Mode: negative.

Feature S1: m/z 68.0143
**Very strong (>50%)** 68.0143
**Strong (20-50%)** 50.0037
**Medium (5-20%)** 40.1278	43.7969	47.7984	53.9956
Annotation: C3H2NO-; most likely C3H3NO as [M-H]-. No structure assigned. This scan alone may not settle the call. (p = 0.91). RT = 225 s Collision energy 77.

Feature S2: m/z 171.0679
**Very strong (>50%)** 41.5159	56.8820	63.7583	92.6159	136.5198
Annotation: Composition C9H7N4-; not identified further. This scan alone may not settle the call. Some main peaks are unassigned, so the spectrum may be mixed. The spectrum may be mixed. RT = 226 s Collision energy 77.

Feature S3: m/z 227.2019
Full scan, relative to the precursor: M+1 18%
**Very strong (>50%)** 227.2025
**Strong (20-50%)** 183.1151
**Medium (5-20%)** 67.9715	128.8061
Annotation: Composition C14H27O2-; not identified further. This scan alone may not settle the call. RT = 226 s Collision energy 77.

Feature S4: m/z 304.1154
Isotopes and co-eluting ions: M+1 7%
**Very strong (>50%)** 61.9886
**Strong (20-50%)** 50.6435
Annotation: Best ion formula, uncertain: C11H18N3O7-. This scan alone may not settle the call. (p = 0.77). RT = 224 s Collision energy 77.

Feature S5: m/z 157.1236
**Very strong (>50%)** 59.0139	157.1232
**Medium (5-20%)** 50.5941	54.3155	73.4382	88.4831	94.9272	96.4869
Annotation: C9H17O2-; most likely C9H18O2 as [M-H]-. No structure assigned. This scan alone may not settle the call. (p = 0.78) The spectrum may be mixed. RT = 226 s Collision energy 77.
Chance of each structure for C9H18O2 [M-H]-: Heptyl acetate, CCCCCCCOC(C)=O (0.26); not listed (0.74)

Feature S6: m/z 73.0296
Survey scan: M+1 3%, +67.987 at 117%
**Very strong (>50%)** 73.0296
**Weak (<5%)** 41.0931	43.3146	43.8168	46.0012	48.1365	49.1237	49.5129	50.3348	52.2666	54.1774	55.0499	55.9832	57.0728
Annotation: Composition C3H5O2-; not identified further. RT = 227 s Collision energy 77.

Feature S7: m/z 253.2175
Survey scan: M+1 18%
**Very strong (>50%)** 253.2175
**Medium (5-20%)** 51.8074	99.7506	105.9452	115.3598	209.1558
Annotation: Composition C16H29O2-; not identified further. This scan alone may not settle the call. RT = 225 s Collision energy 77.

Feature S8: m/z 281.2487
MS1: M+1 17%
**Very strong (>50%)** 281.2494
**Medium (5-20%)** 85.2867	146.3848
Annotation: Composition C18H33O2-; not identified further. This scan alone may not settle the call. RT = 224 s Collision energy 77.

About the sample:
Organism: Escherichia coli
Acquired on: Thermo Orbitrap Exploris 240
Material: bacterial cell pellet
Time: 4 h
Strain: clinical isolate
Dose: 4x MIC
Data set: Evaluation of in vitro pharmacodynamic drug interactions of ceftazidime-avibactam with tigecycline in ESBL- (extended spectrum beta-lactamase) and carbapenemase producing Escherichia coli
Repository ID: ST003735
